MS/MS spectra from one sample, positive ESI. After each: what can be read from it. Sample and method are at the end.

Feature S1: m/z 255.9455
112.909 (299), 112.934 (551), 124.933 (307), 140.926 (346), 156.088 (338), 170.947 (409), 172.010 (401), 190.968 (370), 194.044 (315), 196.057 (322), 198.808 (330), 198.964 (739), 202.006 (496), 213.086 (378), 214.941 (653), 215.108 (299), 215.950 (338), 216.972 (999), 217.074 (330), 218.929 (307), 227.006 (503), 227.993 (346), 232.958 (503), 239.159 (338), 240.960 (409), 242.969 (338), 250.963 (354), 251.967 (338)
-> Likely inorganic or metal-containing ion. Confidence 0.65. Eluted at 0.2 min.

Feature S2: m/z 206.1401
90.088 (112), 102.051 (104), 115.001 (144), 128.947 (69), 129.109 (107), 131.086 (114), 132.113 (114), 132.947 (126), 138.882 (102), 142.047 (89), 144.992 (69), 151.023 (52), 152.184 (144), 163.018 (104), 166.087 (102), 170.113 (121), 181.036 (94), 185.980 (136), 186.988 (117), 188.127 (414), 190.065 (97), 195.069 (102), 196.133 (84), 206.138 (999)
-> Tentatively Dexpanthenol, CC(C)(CO)C(O)C(=O)NCCCO or a related isomer (C9H19NO4, [M+H]+). Much of the strong signal is not assigned to this ion. Eluted at 0.4 min.

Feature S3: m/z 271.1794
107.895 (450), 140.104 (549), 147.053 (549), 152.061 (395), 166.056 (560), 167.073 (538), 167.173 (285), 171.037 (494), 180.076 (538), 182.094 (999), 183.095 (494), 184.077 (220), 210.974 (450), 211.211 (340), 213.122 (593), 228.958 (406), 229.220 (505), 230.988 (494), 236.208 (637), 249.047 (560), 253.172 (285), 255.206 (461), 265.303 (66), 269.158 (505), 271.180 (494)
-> Ion formula probably C17H23N2O+. Much of the strong signal is not assigned to this ion. Eluted at 2.2 min.

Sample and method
Sample origin: Homo sapiens
Acquired on: maXis
Method: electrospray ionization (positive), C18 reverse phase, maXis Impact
Extract: ethanol-water (1:1)
Material: skin swab
Clinical group: healthy
Data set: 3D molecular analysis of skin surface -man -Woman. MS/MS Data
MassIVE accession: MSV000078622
